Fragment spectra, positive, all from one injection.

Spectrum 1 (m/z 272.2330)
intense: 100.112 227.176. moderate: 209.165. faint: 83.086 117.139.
Losses from the precursor: C2H7N to 227.176. Tentative formulas, best first: C14H30N3O2+, score 0.72. The first would be C14H29N3O2 as [M+H]+. If C14H30N3O2+: main product ions: 227.176 C12H23N2O2+, 209.165 C12H21N2O+, 100.112 C6H14N+. Retention time: 2.9 min.

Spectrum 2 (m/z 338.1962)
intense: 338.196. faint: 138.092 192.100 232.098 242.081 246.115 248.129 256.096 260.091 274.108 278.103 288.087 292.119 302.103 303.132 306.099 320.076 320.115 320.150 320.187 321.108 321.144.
Tentative composition C18H28NO5+. Another ion of the same compound would help confirm this. Retention time: 2.9 min.

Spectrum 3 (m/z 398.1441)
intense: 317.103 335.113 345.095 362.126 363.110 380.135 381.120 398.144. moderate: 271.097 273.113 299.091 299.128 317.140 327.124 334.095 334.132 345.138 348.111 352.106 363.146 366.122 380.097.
Composition C18H24NO9+; not identified further. Retention time: 2.9 min.

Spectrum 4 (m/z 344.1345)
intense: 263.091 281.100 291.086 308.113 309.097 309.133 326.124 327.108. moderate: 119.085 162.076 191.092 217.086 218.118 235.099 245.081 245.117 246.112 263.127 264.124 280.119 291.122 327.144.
Likely formula C15H21NO8 ([M+H]+, ion C15H22NO8+). Estimated probability 0.83. Retention time: 3.0 min.
Peak assignments: 327.108 = C15H19O8+ loss of NH3; 326.124 = C15H20NO7+ loss of H2O; 309.097 = C15H17O7+ loss of H2O + NH3; 308.113 = C15H18NO6+ loss of 2 H2O; 291.086 = C15H15O6+ loss of 2 H2O + NH3; 280.119 = C14H18NO5+ loss of CH2O2 + H2O; 264.124 = C14H18NO4+ loss of CH4O4; 263.091 = C14H15O5+ loss of CH7NO3; 246.112 = C14H16NO3+ loss of CH6O5; 245.081 = C14H13O4+ loss of CH9NO4; 218.118 = C13H16NO2+; 217.086 = C13H13O3+; 191.092 = C8H15O5+; 162.076 = C6H12NO4+; 119.085 = C9H11+

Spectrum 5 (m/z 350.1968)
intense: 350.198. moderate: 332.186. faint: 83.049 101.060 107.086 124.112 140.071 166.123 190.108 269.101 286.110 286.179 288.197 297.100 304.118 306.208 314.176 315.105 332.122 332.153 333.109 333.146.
Tentative composition C19H28NO5+. Estimated probability 0.85. Retention time: 3.0 min.
Peak assignments: 350.198 = precursor; 332.186 = C19H26NO4+ loss of H2O; 314.176 = C19H24NO3+ loss of 2 H2O; 288.197 = C18H26NO2+ loss of CH2O3; 190.108 = C8H16NO4+; 166.123 = C10H16NO+; 140.071 = C7H10NO2+; 124.112 = C8H14N+; 107.086 = C8H11+; 101.060 = C5H9O2+; 83.049 = C5H7O+

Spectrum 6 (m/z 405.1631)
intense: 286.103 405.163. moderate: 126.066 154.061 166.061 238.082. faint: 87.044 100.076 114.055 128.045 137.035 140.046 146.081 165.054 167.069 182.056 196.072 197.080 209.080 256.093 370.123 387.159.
By mass alone: 154.061 C6H8N3O2+, 146.081 C6H12NO3+, 126.066 C5H8N3O+, 100.076 C5H10NO+. Tentative formulas, best first: C15H25N4O9+, score 0.11. Retention time: 3.0 min.

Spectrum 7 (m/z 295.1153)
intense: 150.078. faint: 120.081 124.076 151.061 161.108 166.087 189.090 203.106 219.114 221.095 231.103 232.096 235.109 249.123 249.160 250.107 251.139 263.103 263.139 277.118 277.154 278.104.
Tentative composition C13H20NaO6+. This spectrum alone may not be enough to confirm it. Some main peaks are unassigned, so the spectrum may be mixed. Retention time: 3.0 min.

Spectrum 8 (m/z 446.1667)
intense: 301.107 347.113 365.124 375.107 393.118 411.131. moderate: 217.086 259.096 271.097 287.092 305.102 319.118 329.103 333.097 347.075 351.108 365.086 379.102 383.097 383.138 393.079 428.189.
Tentative composition C19H28NO11+. Estimated probability 0.69. Retention time: 3.1 min.
Peak assignments: 393.118 = C19H21O9+ loss of 2 H2O + NH3; 383.097 = C17H19O10+ loss of C2H9NO; 379.102 = C18H19O9+ loss of CH9NO2; 375.107 = C19H19O8+ loss of H9NO3; 365.124 = C18H21O8+ loss of CH7NO3; 365.086 = C17H17O9+ loss of C2H11NO2; 351.108 = C17H19O8+ loss of C2H9NO3; 347.113 = C18H19O7+ loss of CH9NO4; 347.075 = C17H15O8+ loss of C2H13NO3; 333.097 = C17H17O7+; 319.118 = C17H19O6+; 305.102 = C16H17O6+; 301.107 = C17H17O5+; 287.092 = C16H15O5+; 271.097 = C16H15O4+; 217.086 = C13H13O3+

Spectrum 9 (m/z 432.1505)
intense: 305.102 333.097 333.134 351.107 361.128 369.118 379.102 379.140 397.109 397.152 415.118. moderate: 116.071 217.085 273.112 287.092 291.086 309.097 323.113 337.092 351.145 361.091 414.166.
Composition C18H26NO11+; not identified further. Estimated probability 0.95. Retention time: 3.2 min.
Peak assignments: 379.102 = C18H19O9+ loss of 2 H2O + NH3; 369.118 = C17H21O9+ loss of CH5NO2; 361.091 = C18H17O8+ loss of H9NO3; 351.107 = C17H19O8+ loss of CH7NO3; 337.092 = C16H17O8+ loss of C2H9NO3; 333.097 = C17H17O7+ loss of CH9NO4; 323.113 = C16H19O7+; 309.097 = C15H17O7+; 305.102 = C16H17O6+; 291.086 = C15H15O6+; 287.092 = C16H15O5+; 273.112 = C16H17O4+; 217.085 = C13H13O3+

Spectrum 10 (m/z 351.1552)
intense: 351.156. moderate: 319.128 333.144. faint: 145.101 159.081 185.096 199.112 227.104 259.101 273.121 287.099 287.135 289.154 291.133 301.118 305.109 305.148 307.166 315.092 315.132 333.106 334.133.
Tentative composition C17H23N2O6+. Estimated probability 0.85. Retention time: 3.2 min.
Peak assignments: 351.156 = precursor; 333.144 = C17H21N2O5+ loss of H2O; 307.166 = C16H23N2O4+ loss of CO2; 301.118 = C16H17N2O4+ loss of CH6O2; 291.133 = C15H19N2O4+ loss of C2H4O2; 289.154 = C16H21N2O3+ loss of CH2O3; 287.135 = C13H21NO6+•; 273.121 = C12H19NO6+•; 199.112 = C14H15O+; 185.096 = C13H13O+; 159.081 = C11H11O+; 145.101 = C11H13+

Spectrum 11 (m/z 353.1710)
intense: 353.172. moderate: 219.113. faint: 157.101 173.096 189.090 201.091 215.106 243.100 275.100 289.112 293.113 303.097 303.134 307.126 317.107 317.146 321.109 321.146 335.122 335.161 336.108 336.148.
Tentative composition C17H25N2O6+. A better scan would help confirm this. Estimated probability 0.86. Retention time: 3.2 min.
Ranked candidates for C17H24N2O6 [M+H]+: CCn1c(=O)c(=O)n(CC(O)C(O)C(O)CO)c2cc(C)c(C)cc21 16%; COC(=O)CCN(CCOC(C)=O)c1cc(NC(C)=O)ccc1OC 5%; not listed 79%
Peak assignments: 353.172 = precursor; 335.161 = C17H23N2O5+ loss of H2O; 321.146 = C16H21N2O5+ loss of CH4O; 303.134 = C16H19N2O4+ loss of CH6O2; 293.113 = C14H17N2O5+ loss of C3H8O; 219.113 = C12H15N2O2+; 215.106 = C14H15O2+; 201.091 = C13H13O2+; 173.096 = C12H13O+; 157.101 = C12H13+

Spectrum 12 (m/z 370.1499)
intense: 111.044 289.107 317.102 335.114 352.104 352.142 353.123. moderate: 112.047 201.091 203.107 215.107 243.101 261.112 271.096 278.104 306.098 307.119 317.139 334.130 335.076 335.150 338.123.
Losses from the precursor: NH3 to 353.123, CH4O to 338.123. By mass alone: 111.044 C6H7O2+. Retention time: 3.2 min.

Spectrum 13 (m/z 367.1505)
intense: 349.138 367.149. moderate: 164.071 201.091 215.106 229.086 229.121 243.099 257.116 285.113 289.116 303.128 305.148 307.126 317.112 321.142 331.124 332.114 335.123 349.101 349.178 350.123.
Composition C17H23N2O7+; not identified further. Estimated probability 0.97. Retention time: 3.2 min.
Peak assignments: 367.149 = precursor; 350.123 = C17H20NO7+ loss of NH3; 335.123 = C16H19N2O6+ loss of CH4O; 332.114 = C17H18NO6+ loss of H2O + NH3; 317.112 = C16H17N2O5+ loss of CH6O2; 289.116 = C12H19NO7+•; 229.086 = C14H13O3+; 215.106 = C14H15O2+; 201.091 = C13H13O2+; 164.071 = C9H10NO2+

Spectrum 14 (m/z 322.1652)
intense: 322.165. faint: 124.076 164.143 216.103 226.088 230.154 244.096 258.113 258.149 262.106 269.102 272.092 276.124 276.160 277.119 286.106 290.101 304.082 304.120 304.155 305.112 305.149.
Likely formula C17H23NO5 ([M+H]+, ion C17H24NO5+). Estimated probability 0.78. Retention time: 3.3 min.
Peak assignments: 322.165 = precursor; 304.155 = C17H22NO4+ loss of H2O; 276.160 = C16H22NO3+ loss of CH2O2; 276.124 = C15H18NO4+ loss of C2H6O; 258.149 = C16H20NO2+ loss of CH2O2 + H2O; 258.113 = C15H16NO3+ loss of C2H8O2; 244.096 = C14H14NO3+ loss of C3H10O2; 230.154 = C15H20NO+ loss of C2H4O4; 216.103 = C13H14NO2+; 164.143 = C11H18N+; 124.076 = C7H10NO+

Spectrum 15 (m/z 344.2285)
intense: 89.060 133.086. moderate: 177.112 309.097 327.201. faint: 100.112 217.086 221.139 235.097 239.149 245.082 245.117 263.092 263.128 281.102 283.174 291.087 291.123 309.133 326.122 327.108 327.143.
Likely heptaethylene glycol, OCCOCCOCCOCCOCCOCCOCCO (C14H30O8, [M+NH4]+). Class: Organooxygen compounds. A better scan would help confirm this. Estimated probability 0.88. Retention time: 3.3 min.
Ranked candidates for C14H30O8 [M+NH4]+: heptaethylene glycol, OCCOCCOCCOCCOCCOCCOCCO 88%; not listed 12%
Peak assignments: 327.201 = C14H31O8+ loss of NH3; 177.112 = C8H17O4+ from *CCOCCOCCOCCO; 133.086 = C6H13O3+ from *CCOCCOCCO; 89.060 = C4H9O2+ from *CCOCCO

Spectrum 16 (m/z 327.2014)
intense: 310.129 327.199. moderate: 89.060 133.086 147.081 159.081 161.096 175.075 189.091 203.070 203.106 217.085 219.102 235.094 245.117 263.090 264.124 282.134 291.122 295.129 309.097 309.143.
By mass alone: 133.086 C6H13O3+, 89.060 C4H9O2+. Often a marker: 133.086 (polyethylene glycol unit), 89.060 (polyethylene glycol unit); isomers are possible. Retention time: 3.3 min.

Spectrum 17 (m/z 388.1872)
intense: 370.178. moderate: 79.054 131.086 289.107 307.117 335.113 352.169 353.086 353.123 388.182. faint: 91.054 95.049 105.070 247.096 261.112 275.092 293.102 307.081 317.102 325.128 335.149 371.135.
Likely metal adduct ion. Estimated probability 0.50. Retention time: 3.3 min.

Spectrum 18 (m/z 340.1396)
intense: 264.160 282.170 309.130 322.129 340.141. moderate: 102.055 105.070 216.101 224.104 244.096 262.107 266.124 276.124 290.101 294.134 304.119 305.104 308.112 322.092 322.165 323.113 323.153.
Likely formula C16H21NO7 ([M+H]+, ion C16H22NO7+). Estimated probability 0.72. Retention time: 3.4 min.
Peak assignments: 340.141 = precursor; 323.113 = C16H19O7+ loss of NH3; 322.129 = C16H20NO6+ loss of H2O; 308.112 = C15H18NO6+ loss of CH4O; 304.119 = C16H18NO5+ loss of 2 H2O; 294.134 = C15H20NO5+ loss of CH2O2; 276.124 = C15H18NO4+ loss of CH2O2 + H2O; 262.107 = C14H16NO4+ loss of C2H6O3; 224.104 = C12H16O4+•; 216.101 = C13H14NO2+; 105.070 = C8H9+; 102.055 = C4H8NO2+

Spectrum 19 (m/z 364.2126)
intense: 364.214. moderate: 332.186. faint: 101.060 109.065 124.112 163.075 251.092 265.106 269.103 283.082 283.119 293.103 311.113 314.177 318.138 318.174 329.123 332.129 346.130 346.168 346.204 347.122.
Losses from the precursor: CH4O to 332.186. Tentative formulas, best first: C20H30NO5+, score 0.71. The first would be C20H29NO5 as [M+H]+. If C20H30NO5+: peaks explained: 332.186 C19H26NO4+, 251.092 C13H15O5+, 163.075 C10H11O2+, 124.112 C8H14N+, 109.065 C7H9O+, 101.060 C5H9O2+. Retention time: 3.5 min.

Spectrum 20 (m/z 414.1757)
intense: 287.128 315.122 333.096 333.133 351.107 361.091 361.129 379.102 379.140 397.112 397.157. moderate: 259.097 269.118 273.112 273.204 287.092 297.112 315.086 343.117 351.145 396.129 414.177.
Likely formula C19H24O9 ([M+NH4]+, ion C19H28NO9+). Estimated probability 0.98. Retention time: 3.5 min.
Peak assignments: 414.177 = precursor; 361.129 = C19H21O7+ loss of 2 H2O + NH3; 351.107 = C17H19O8+ loss of C2H9NO; 343.117 = C19H19O6+ loss of H9NO3; 333.133 = C18H21O6+ loss of CH7NO3; 333.096 = C17H17O7+ loss of C2H11NO2; 315.122 = C18H19O5+ loss of CH9NO4; 315.086 = C17H15O6+ loss of C2H13NO3; 297.112 = C18H17O4+; 287.128 = C17H19O4+; 287.092 = C16H15O5+; 273.112 = C16H17O4+; 269.118 = C17H17O3+

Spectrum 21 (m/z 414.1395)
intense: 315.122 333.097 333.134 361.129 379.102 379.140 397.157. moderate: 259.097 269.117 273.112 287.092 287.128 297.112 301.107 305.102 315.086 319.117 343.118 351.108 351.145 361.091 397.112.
Likely formula C18H20O10 ([M+NH4]+, ion C18H24NO10+). Estimated probability 0.91. Retention time: 3.5 min.
Peak assignments: 397.112 = C18H21O10+ loss of NH3; 379.102 = C18H19O9+ loss of H2O + NH3; 361.091 = C18H17O8+ loss of 2 H2O + NH3; 351.108 = C17H19O8+ loss of CH5NO2; 333.097 = C17H17O7+ loss of CH7NO3; 319.117 = C17H19O6+ loss of CH5NO4; 315.086 = C17H15O6+ loss of CH9NO4; 305.102 = C16H17O6+; 301.107 = C17H17O5+; 287.128 = C17H19O4+; 287.092 = C16H15O5+; 273.112 = C16H17O4+; 269.117 = C17H17O3+; 259.097 = C15H15O4+

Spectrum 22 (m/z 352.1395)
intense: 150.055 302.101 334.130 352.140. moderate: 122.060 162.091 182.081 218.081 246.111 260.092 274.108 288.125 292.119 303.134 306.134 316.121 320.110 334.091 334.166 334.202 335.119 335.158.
Likely formula C17H21NO7 ([M+H]+, ion C17H22NO7+). Estimated probability 0.87. Retention time: 3.6 min.
Peak assignments: 352.140 = precursor; 334.130 = C17H20NO6+ loss of H2O; 306.134 = C16H20NO5+ loss of CH2O2; 302.101 = C16H16NO5+ loss of CH6O2; 292.119 = C15H18NO5+ loss of C2H4O2; 274.108 = C15H16NO4+ loss of C2H6O3; 260.092 = C14H14NO4+ loss of C3H8O3; 218.081 = C12H12NO3+; 182.081 = C9H12NO3+; 162.091 = C10H12NO+; 150.055 = C8H8NO2+; 122.060 = C7H8NO+

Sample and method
Source given for the study: environmental samples
Instrument: Q Exactive
Sample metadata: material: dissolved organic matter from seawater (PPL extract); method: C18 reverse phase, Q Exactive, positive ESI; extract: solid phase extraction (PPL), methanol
Study: Lab ETNP 2017 and 2018
Keywords: DOM, marine metabolomes
